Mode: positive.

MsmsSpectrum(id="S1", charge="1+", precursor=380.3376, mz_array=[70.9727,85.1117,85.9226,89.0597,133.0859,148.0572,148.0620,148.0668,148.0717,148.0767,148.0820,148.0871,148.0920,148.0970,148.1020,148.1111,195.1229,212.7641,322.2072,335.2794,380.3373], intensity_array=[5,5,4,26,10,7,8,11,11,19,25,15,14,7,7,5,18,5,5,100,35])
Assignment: [M+NH4]+ of C20H42O5; a weak lead is 3,6,9,12-Tetraoxatetracosan-1-ol, CCCCCCCCCCCCOCCOCCOCCOCCO or something close to it. Likely class: Organooxygen compounds. This scan alone may not settle the call. Estimated probability 0.55. RT 14.9 min.
Peak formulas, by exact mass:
  380.3373 C20H46NO5+ precursor
  335.2794 C18H39O5+ (C2H7N lost)
  195.1229 C8H19O5+
Structure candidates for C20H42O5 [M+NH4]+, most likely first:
  0.55 3,6,9,12-Tetraoxatetracosan-1-ol, CCCCCCCCCCCCOCCOCCOCCOCCO
  0.04 2-[2-[2-[2-(5-methylundecoxy)ethoxy]ethoxy]ethoxy]ethanol, CCCCCCC(C)CCCCOCCOCCOCCOCCO
  0.41 not listed

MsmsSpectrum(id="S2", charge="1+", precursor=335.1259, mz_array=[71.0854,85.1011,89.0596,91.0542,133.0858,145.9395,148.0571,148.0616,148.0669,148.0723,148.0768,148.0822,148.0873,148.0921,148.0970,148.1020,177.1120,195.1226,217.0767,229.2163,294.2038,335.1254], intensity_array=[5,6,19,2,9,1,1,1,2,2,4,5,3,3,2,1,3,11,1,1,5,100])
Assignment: Fragments with one fitting formula: 133.0858 C6H13O3+, 91.0542 C7H7+, 89.0596 C4H9O2+, 85.1011 C6H13+, 71.0854 C5H11+. Often a marker: 133.0858 (polyethylene glycol unit), 89.0596 (polyethylene glycol unit); isomers are possible. RT 14.9 min.

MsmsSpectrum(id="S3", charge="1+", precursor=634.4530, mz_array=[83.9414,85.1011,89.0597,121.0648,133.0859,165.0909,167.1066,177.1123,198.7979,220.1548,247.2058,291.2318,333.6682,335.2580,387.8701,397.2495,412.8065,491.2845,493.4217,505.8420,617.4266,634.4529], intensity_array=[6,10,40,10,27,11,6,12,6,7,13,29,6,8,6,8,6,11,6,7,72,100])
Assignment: [M+NH4]+ of C33H60O10; best candidate, uncertain: Nonoxynol-9, CCCCCCCCCc1ccc(OCCOCCOCCOCCOCCOCCOCCOCCOCCO)cc1. Likely class: Phenol ethers. Estimated probability 0.63. RT 15.2 min.
Peak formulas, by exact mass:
  634.4529 C33H64NO10+ precursor
  617.4266 C33H61O10+ (NH3 lost)
  491.2845 C24H43O10+
  335.2580 C21H35O3+
  291.2318 C19H31O2+
  247.2058 C17H27O+
  220.1548 C10H22NO4+
  177.1123 C8H17O4+
  167.1066 C10H15O2+
  165.0909 C10H13O2+
  133.0859 C6H13O3+
  121.0648 C8H9O+
  89.0597 C4H9O2+
  85.1011 C6H13+
Structure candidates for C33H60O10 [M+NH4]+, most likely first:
  0.63 Nonoxynol-9, CCCCCCCCCc1ccc(OCCOCCOCCOCCOCCOCCOCCOCCOCCO)cc1
  0.07 CCCCCCC(C)(C)c1ccc(OCCOCCOCCOCCOCCOCCOCCOCCOCCO)cc1
  0.06 CCC(C)CCC(CC)c1ccc(OCCOCCOCCOCCOCCOCCOCCOCCOCCO)cc1
  0.04 CCC(C)CC(C)(CC)c1ccc(OCCOCCOCCOCCOCCOCCOCCOCCOCCO)cc1
  0.20 not listed

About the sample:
Sample origin: Escherichia coli
Mass spectrometer: Orbitrap Fusion Lumos
Preparation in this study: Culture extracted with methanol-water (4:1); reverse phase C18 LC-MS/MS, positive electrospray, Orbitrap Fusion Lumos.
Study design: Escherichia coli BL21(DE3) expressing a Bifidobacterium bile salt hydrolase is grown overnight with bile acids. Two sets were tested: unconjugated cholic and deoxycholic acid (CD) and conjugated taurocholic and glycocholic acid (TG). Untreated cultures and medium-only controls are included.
Run details: method: C18 reverse phase, positive ESI, Orbitrap Fusion Lumos; treatment: taurocholic acid and glycocholic acid; strain: BL21(DE3); extract: methanol-water (4:1); material: bacterial culture; genotype: expressing Bifidobacterium bile salt hydrolase; bile acid set: conjugated (TG)
Title: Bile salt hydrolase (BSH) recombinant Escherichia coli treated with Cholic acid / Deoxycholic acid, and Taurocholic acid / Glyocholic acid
